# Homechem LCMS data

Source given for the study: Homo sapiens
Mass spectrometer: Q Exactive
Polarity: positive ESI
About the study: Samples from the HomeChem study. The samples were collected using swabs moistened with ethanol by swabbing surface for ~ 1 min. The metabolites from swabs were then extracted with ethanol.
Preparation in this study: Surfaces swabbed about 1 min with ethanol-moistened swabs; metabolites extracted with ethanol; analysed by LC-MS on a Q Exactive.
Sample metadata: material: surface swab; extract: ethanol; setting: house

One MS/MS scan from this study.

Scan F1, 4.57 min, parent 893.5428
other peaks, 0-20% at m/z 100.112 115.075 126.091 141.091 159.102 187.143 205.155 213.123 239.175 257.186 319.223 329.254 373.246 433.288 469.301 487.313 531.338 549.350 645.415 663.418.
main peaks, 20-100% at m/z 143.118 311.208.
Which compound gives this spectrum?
Small ions: 143.118 C7H15N2O+, 126.091 C7H12NO+, 115.075 C6H11O2+, 100.112 C6H14N+. No formula scored well. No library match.
